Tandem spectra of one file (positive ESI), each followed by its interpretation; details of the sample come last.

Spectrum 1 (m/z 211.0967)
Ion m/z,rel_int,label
77.038,3,
85.099,3,
91.050,4,
96.084,2,
99.045,3,
105.005,3,
105.032,51,C7H5O+ benzoyl
107.071,3,
113.103,3,
120.085,2,
122.106,6,
123.051,2,
149.023,9,C8H5O3+ loss of C3H10O
149.059,100,C9H9O2+ loss of C2H6O2
150.026,3,
150.062,7,
151.082,3,
153.102,3,
164.111,5,
164.123,4,
168.105,3,
169.126,4,
175.093,2,
175.107,3,
178.065,3,
182.129,3,
193.124,6,
194.124,2,
194.160,3,
195.097,3,
211.098,8,C11H15O4+ (precursor)
Assignment: Likely 2-(2-Hydroxyethoxy)ethyl benzoate, O=C(OCCOCCO)c1ccccc1 (C11H14O4, [M+H]+). Class: Benzene and substituted derivatives. A better scan would help confirm this. Estimated probability 0.71. Observed at 3.7 min.
Chance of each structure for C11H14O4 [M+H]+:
  2-(2-Hydroxyethoxy)ethyl benzoate, O=C(OCCOCCO)c1ccccc1 (0.71)
  none of these (0.29)

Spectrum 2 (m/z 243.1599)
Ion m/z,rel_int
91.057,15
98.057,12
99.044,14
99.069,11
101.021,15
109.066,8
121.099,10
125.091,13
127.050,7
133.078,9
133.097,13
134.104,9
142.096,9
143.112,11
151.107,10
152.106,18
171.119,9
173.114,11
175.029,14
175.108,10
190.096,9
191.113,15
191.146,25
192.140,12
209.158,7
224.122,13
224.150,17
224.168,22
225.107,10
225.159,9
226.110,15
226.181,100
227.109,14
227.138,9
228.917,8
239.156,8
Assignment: Ion formula probably C13H23O4+. A better scan would help confirm this. Some main peaks are unassigned, so the spectrum may be mixed. Observed at 3.7 min.

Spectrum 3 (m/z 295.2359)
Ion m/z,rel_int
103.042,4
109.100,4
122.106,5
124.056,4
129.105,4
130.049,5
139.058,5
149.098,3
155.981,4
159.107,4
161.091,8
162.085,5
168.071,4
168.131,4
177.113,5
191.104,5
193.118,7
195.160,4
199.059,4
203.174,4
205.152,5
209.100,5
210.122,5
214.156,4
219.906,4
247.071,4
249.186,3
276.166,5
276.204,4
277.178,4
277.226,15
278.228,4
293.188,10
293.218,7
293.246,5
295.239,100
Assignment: Losses from the precursor: H2O to 277.226. Formula: undetermined. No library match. Observed at 3.7 min.

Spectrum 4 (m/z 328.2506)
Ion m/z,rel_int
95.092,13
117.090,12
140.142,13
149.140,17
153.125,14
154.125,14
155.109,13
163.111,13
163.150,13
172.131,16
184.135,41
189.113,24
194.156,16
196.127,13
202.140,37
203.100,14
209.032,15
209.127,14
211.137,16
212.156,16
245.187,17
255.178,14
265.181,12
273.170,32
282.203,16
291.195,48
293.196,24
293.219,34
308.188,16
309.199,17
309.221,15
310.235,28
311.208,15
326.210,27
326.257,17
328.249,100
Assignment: Ion formula probably C18H34NO4+. A better scan would help confirm this. Observed at 3.8 min.

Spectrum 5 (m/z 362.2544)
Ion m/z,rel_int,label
83.087,26,C6H11+
99.081,12,C6H11O+
101.098,6,
102.053,5,
102.093,4,
105.032,4,C7H5O+
107.089,6,
109.102,16,C8H13+
111.086,4,
115.114,9,
125.093,5,
142.118,9,
155.106,7,C9H15O2+
160.135,6,C8H18NO2+
163.073,32,
172.131,27,
173.120,30,
174.123,8,
186.114,4,C9H16NO3+
187.139,13,
189.115,11,
196.134,33,C11H18NO2+
208.129,4,
209.117,4,
214.145,17,C11H20NO3+
226.145,13,
244.156,25,C12H22NO4+
245.157,11,
291.200,5,
342.231,5,
346.229,4,
347.184,4,
360.114,5,
360.201,5,
360.238,11,
362.256,100,C18H36NO6+ (precursor)
Assignment: Ion formula probably C18H36NO6+. The call may need more than this one scan. Estimated probability 0.79. Observed at 3.8 min.

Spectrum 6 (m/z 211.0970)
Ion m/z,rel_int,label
89.065,5,
91.051,3,
105.033,27,C7H5O+ benzoyl
106.036,6,
107.089,2,
123.042,4,
123.115,3,
125.055,3,
128.068,3,
147.111,4,
149.061,100,C9H9O2+ loss of C2H6O2
150.064,12,
159.994,3,
180.068,2,
193.096,3,
194.127,3,
194.152,7,
211.100,7,
Assignment: Likely 2-(2-Hydroxyethoxy)ethyl benzoate, O=C(OCCOCCO)c1ccccc1 (C11H14O4, [M+H]+). Class: Benzene and substituted derivatives. A better scan would help confirm this. Estimated probability 0.76. Observed at 3.8 min.
Chance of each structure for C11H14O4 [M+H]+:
  2-(2-Hydroxyethoxy)ethyl benzoate, O=C(OCCOCCO)c1ccccc1 (0.76)
  none of these (0.24)

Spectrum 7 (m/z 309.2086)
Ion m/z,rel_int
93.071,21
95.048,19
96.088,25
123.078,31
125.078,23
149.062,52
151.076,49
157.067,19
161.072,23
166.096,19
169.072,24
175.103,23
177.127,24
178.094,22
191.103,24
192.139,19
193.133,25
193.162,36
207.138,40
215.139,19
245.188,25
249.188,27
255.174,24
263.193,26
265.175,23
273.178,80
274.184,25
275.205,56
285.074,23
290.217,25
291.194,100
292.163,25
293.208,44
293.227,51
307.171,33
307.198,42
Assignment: Losses from the precursor: C2H4O2 to 249.188. By mass alone: 93.071 C7H9+. Formula: undetermined. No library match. Observed at 3.8 min.

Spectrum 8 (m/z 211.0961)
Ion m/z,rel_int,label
97.071,5,
105.004,2,
105.034,43,C7H5O+ benzoyl
106.040,4,
125.063,3,
133.105,3,
135.123,3,
139.085,3,
149.061,100,C9H9O2+ loss of C2H6O2
150.063,11,
157.023,4,
163.049,3,
165.127,4,
166.130,4,
167.142,2,
175.152,4,
178.053,3,
193.081,3,
193.127,8,
194.031,4,
194.157,2,
Assignment: Likely 2-(2-Hydroxyethoxy)ethyl benzoate, O=C(OCCOCCO)c1ccccc1 (C11H14O4, [M+H]+). Class: Benzene and substituted derivatives. A better scan would help confirm this. Estimated probability 0.76. Observed at 3.9 min.
Chance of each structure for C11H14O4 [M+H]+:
  2-(2-Hydroxyethoxy)ethyl benzoate, O=C(OCCOCCO)c1ccccc1 (0.76)
  none of these (0.24)

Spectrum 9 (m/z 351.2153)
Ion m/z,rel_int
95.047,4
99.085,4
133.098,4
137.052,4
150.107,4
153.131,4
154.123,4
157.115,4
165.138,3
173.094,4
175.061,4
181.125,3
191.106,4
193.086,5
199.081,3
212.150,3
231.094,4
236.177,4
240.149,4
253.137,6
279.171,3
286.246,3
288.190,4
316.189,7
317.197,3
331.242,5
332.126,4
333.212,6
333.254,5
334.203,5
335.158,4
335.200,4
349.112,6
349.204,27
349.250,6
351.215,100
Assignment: Ion formula probably C20H31O5+. A better scan would help confirm this. Observed at 3.9 min.

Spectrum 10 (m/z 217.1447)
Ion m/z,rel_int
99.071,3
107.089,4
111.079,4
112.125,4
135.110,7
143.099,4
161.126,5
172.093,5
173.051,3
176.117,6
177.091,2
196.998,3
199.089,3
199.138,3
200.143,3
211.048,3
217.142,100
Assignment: Ion formula probably C11H21O4+. A better scan would help confirm this. Observed at 3.9 min.

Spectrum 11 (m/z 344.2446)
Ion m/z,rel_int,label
88.041,5,
95.086,4,C7H11+
105.033,22,C7H5O+
109.068,5,
111.074,8,
114.130,8,
120.086,5,
127.085,5,
142.087,4,
144.138,13,
155.107,6,C9H15O2+
163.075,100,C10H11O2+
164.046,5,
164.077,12,
171.078,5,
172.134,5,C9H18NO2+
173.116,8,C9H17O3+
183.128,5,
189.116,7,
193.066,5,
203.070,8,
227.114,5,
234.149,6,
258.107,6,
266.153,5,
289.185,7,
291.183,6,
293.221,5,
307.203,6,
308.212,7,
313.098,5,
314.149,5,
327.196,8,
329.193,5,
342.216,8,
342.266,14,
Assignment: Ion formula probably C18H34NO5+. The call may need more than this one scan. Estimated probability 0.65. Observed at 3.9 min.

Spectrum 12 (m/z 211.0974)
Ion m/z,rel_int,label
95.078,3,
99.045,3,
105.032,36,C7H5O+ benzoyl
106.037,3,
108.024,3,
109.095,2,
112.108,2,
121.109,2,
133.099,2,
147.114,2,
149.020,7,
149.060,100,C9H9O2+ loss of C2H6O2
149.090,2,
150.066,13,
163.117,2,
164.110,4,
165.127,2,
166.097,3,
168.137,3,
176.131,2,
177.061,2,
179.033,2,
185.113,3,
193.127,4,
209.203,3,
211.100,9,
Assignment: Likely 2-(2-Hydroxyethoxy)ethyl benzoate, O=C(OCCOCCO)c1ccccc1 (C11H14O4, [M+H]+). Class: Benzene and substituted derivatives. A better scan would help confirm this. Estimated probability 0.76. Observed at 3.9 min.
Chance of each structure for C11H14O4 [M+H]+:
  2-(2-Hydroxyethoxy)ethyl benzoate, O=C(OCCOCCO)c1ccccc1 (0.76)
  none of these (0.24)

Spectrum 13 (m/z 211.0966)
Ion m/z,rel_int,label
95.088,4,
99.031,3,
105.034,51,C7H5O+ benzoyl
107.067,4,
113.051,4,
127.077,5,C7H11O2+ loss of C4H4O2
135.115,4,
149.061,100,C9H9O2+ loss of C2H6O2
149.168,2,
150.058,12,
152.109,4,
157.100,4,
162.001,3,
168.137,4,
168.970,5,
175.112,3,
193.106,3,
193.121,3,
193.158,3,
195.143,2,
209.204,3,
211.097,17,C11H15O4+ (precursor)
Assignment: Likely 2-(2-Hydroxyethoxy)ethyl benzoate, O=C(OCCOCCO)c1ccccc1 (C11H14O4, [M+H]+). Class: Benzene and substituted derivatives. A better scan would help confirm this. Estimated probability 0.77. Observed at 4.0 min.
Chance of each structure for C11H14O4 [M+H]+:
  2-(2-Hydroxyethoxy)ethyl benzoate, O=C(OCCOCCO)c1ccccc1 (0.77)
  none of these (0.23)

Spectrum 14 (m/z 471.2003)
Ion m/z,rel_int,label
149.051,6,
163.077,4,C10H11O2+
165.095,4,
168.140,5,
173.094,6,C10H14NaO+
189.116,8,
197.123,4,
198.148,5,
201.147,4,C11H21O3+
206.146,4,
207.104,4,
227.148,4,
231.103,8,C14H15O3+
232.997,4,
233.017,4,
233.080,21,
234.082,9,
235.103,4,
240.151,5,
242.191,4,
246.147,5,
261.110,100,
262.115,12,
272.131,4,
275.100,5,
277.224,6,
289.092,5,
295.216,5,
356.186,5,
357.254,4,
397.196,5,C22H30NaO5+ loss of C2H2O3
436.279,5,
468.272,5,
469.208,14,
469.246,8,
469.301,9,
Assignment: Likely formula C24H32O8 ([M+Na]+, ion C24H32NaO8+). A better scan would help confirm this. Estimated probability 0.77. Observed at 4.0 min.

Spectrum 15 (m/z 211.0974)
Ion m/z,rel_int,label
93.069,3,
101.026,2,
105.036,22,
147.117,3,
149.001,5,
149.023,5,C8H5O3+ loss of C3H10O
149.059,100,C9H9O2+ loss of C2H6O2
150.065,7,
175.110,2,
193.122,3,
197.002,4,
211.098,10,C11H15O4+ (precursor)
Assignment: Likely 2-(2-Hydroxyethoxy)ethyl benzoate, O=C(OCCOCCO)c1ccccc1 (C11H14O4, [M+H]+). A better scan would help confirm this. Estimated probability 0.76. Observed at 4.0 min.
Chance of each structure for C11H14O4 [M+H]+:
  2-(2-Hydroxyethoxy)ethyl benzoate, O=C(OCCOCCO)c1ccccc1 (0.76)
  none of these (0.24)

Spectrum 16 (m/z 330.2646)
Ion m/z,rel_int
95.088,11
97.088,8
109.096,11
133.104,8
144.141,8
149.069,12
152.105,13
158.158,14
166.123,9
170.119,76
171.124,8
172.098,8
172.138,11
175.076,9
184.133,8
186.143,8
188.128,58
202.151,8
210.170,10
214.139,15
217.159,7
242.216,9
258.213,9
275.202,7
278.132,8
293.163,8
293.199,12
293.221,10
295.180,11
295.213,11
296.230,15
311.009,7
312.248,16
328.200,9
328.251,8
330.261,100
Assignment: Ion formula probably C18H36NO4+. Observed at 4.0 min.

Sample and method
Sample origin: Homo sapiens
MS platform: maXis
Preparation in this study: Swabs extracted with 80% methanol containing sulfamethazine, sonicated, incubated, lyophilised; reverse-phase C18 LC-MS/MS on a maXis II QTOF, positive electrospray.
Sample metadata: clinical group: deceased; method: reverse phase C18, positive ESI, maXis II; treatment: decomposition of donor body outdoors; extract: 80% methanol; material: skin swab
Data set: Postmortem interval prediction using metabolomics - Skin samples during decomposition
